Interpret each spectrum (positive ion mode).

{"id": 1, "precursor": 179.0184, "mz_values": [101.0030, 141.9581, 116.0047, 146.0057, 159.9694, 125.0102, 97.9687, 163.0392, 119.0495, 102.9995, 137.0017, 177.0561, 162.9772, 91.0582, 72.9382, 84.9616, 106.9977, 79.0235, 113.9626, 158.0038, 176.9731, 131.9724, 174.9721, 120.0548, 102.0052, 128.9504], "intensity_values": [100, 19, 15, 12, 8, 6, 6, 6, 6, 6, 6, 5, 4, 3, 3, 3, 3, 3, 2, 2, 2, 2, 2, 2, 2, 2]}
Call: Composition C4H12NaO2S2+; not identified further. This scan alone may not settle the call. Estimated probability 0.91. Retention 5.9 min.

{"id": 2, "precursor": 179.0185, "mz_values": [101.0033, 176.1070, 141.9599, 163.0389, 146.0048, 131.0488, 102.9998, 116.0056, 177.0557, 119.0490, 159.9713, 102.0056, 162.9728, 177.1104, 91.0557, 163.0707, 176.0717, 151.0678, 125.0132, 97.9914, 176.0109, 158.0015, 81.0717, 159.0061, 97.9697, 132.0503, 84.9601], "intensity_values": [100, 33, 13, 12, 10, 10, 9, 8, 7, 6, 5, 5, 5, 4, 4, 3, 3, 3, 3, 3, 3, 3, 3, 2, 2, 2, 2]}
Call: Composition C4H12NaO2S2+; not identified further. This scan alone may not settle the call. Estimated probability 0.91. Retention 5.7 min.

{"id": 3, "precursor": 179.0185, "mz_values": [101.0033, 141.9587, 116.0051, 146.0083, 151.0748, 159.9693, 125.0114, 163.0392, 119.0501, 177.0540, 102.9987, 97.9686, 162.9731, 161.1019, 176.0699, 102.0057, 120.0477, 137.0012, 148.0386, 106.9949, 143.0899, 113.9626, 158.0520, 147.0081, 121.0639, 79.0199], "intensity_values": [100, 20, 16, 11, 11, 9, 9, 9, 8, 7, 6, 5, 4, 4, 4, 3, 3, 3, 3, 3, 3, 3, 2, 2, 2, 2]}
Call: Composition C4H12NaO2S2+; not identified further. This scan alone may not settle the call. Estimated probability 0.91. Retention 5.4 min.

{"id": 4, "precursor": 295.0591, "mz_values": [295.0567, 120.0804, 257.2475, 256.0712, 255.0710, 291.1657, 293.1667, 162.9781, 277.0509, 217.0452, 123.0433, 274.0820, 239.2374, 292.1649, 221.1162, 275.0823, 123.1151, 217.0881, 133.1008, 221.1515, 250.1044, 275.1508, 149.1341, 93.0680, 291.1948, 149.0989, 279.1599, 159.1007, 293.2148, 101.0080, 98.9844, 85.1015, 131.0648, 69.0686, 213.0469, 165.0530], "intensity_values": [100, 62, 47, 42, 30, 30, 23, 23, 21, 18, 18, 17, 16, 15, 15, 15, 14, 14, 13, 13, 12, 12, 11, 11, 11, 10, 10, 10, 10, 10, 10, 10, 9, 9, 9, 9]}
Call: By mass alone: 120.0804 C8H10N+, 85.1015 C6H13+. Often a marker: 120.0804 (phenylalanine immonium); isomers are possible. No formula scored well. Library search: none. Retention 5.9 min.

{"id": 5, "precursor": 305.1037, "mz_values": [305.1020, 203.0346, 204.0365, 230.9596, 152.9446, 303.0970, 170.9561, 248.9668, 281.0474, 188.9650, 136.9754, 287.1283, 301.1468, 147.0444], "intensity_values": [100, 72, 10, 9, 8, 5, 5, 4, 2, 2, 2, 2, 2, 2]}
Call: Tentative composition C16H17O6+. This scan alone may not settle the call. Estimated probability 0.78. Retention 5.9 min.

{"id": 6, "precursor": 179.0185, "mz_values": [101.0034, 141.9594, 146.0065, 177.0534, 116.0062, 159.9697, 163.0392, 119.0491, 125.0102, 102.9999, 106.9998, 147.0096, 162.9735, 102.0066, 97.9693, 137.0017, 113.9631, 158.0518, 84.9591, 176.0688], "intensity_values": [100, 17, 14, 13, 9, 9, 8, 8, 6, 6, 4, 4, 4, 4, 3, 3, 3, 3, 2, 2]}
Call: Composition C4H12NaO2S2+; not identified further. This scan alone may not settle the call. Estimated probability 0.91. Retention 5.7 min.

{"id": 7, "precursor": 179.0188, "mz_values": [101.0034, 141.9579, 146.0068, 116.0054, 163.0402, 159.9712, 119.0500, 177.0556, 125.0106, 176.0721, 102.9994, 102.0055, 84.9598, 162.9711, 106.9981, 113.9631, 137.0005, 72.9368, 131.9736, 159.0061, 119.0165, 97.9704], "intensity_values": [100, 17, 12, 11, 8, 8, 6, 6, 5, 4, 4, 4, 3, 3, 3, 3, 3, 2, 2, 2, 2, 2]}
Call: Composition C4H12NaO2S2+; not identified further. This scan alone may not settle the call. Estimated probability 0.91. Retention 5.7 min.

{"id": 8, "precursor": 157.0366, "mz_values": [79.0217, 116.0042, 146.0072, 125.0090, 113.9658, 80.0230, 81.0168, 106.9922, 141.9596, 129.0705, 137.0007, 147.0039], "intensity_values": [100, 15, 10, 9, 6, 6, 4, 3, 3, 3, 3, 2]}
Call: Composition C4H13O2S2+; not identified further. This scan alone may not settle the call. Estimated probability 0.95. Retention 5.9 min.

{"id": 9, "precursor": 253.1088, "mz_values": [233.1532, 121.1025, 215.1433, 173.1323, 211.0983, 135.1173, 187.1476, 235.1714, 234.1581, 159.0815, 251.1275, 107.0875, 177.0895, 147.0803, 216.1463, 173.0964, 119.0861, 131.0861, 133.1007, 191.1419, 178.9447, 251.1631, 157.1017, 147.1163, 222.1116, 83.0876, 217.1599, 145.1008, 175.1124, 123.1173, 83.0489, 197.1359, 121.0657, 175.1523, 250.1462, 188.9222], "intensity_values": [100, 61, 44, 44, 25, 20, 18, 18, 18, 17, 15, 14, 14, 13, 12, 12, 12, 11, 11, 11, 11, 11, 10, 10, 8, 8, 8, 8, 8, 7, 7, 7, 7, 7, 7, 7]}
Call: Composition C13H17O5+; not identified further. This scan alone may not settle the call. Retention 5.8 min.

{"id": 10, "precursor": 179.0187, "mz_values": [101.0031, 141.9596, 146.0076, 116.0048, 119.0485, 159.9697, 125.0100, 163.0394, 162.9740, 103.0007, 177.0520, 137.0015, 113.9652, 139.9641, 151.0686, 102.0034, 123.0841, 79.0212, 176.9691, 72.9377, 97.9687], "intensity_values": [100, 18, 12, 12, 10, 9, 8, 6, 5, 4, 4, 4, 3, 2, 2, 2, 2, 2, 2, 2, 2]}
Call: Tentative composition C4H12NaO2S2+. This scan alone may not settle the call. Estimated probability 0.88. Retention 5.9 min.

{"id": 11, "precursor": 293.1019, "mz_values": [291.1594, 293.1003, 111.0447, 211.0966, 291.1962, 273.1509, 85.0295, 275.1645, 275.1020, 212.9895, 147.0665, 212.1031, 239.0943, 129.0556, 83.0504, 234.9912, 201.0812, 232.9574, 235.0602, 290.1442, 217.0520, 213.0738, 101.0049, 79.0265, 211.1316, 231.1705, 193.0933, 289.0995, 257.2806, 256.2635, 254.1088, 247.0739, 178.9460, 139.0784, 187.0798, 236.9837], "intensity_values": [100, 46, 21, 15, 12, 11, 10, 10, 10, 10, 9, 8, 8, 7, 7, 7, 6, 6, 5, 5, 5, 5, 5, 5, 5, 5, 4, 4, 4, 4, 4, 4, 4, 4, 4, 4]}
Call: Composition C13H18NaO6+; not identified further. Another ion of the same compound would help confirm this. Retention 5.8 min.

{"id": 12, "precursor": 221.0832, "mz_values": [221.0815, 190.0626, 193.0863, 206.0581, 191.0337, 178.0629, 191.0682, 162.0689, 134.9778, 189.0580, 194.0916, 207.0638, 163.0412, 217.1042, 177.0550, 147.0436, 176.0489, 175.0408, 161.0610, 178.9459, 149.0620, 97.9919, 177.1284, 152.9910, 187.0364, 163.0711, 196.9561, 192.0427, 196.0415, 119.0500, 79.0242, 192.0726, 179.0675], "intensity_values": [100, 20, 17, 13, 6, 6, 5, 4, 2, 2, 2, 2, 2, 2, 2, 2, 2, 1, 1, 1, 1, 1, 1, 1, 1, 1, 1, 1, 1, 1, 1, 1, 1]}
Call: Precursor loses CO to 193.0863. [M+H-H2O]+ of C12H14O5; best candidate, uncertain: 3,4,5-Trimethoxycinnamic acid, COc1cc(C=CC(=O)O)cc(OC)c1OC. Likely class: Cinnamic acids and derivatives. Estimated probability 0.64. Retention 5.7 min.
Structure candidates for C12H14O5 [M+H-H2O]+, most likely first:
  3,4,5-Trimethoxycinnamic acid, COc1cc(C=CC(=O)O)cc(OC)c1OC, p=0.64
  (4,5,6-trimethoxy-1-benzofuran-2-yl)methanol, COc1cc2oc(CO)cc2c(OC)c1OC, p=0.04
  3-(2,3,6-trimethoxyphenyl)prop-2-enoic acid, COc1ccc(OC)c(OC)c1C=CC(=O)O, p=0.03
  none of these, p=0.29

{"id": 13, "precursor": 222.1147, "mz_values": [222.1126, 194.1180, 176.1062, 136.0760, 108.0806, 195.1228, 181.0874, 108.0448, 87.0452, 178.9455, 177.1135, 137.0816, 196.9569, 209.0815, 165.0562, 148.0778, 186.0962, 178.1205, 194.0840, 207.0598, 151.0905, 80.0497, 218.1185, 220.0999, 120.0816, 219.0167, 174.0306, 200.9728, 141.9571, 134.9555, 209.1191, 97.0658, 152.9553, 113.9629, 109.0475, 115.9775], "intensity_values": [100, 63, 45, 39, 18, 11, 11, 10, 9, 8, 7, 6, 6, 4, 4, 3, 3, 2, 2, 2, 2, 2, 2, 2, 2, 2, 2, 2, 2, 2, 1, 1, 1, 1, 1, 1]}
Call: Precursor loses CO to 194.1180. Ion C12H16NO3+, likely [M+H]+ of C12H15NO3; structure open. This scan alone may not settle the call. Estimated probability 0.78. Retention 5.6 min.

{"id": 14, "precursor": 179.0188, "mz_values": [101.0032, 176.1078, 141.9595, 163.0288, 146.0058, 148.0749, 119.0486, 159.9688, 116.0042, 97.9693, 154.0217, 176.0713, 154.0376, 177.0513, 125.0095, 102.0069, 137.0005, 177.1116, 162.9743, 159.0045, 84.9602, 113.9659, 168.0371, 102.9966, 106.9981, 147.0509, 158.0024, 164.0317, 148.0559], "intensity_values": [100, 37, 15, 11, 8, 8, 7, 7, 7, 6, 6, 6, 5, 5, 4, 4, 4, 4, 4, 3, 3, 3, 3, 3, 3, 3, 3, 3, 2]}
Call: Composition C4H12NaO2S2+; not identified further. This scan alone may not settle the call. Estimated probability 0.91. Retention 5.6 min.

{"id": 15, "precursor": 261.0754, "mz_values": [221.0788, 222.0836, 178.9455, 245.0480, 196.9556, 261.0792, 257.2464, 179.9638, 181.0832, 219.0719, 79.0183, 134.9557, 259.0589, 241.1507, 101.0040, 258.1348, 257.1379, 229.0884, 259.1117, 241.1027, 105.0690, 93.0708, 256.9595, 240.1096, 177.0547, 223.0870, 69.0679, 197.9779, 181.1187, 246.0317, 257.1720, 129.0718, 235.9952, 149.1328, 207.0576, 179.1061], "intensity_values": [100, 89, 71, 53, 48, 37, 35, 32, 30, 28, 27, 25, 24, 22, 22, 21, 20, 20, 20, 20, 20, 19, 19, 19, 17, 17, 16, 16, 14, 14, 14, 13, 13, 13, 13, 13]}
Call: Tentative composition C12H14NaO5+. Much of the strong signal is not assigned to this ion. Retention 5.8 min.

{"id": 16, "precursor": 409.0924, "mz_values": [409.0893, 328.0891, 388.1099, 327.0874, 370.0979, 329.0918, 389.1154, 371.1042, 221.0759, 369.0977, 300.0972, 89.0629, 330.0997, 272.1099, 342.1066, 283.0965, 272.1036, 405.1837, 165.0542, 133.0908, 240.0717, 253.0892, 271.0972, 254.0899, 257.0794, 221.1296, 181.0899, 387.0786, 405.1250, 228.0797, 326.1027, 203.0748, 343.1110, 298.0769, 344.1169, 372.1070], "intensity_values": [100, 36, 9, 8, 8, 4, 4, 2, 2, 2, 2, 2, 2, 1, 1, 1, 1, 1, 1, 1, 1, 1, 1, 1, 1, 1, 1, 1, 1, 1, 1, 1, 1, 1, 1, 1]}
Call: Tentative composition C20H18NaO8+. Retention 5.5 min.

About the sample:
Acquired on: Maxis II HD Bruker q-TOF
Preparation in this study: Natural product library plate 15 injected at 5 or 10 uL; Bruker Maxis II HD q-TOF, data-dependent MS/MS with varied filtering windows.
Study design: A spectral library dataset of NIH natural products plate 15 acquired with different MS/MS precursor filtering (isolation) windows from 0.5 to 10 Da. The design tests how window width affects acquisition; blanks are included.
Sample: material: NIH natural products library plate 15; method: filtering window 9 Da
Dataset: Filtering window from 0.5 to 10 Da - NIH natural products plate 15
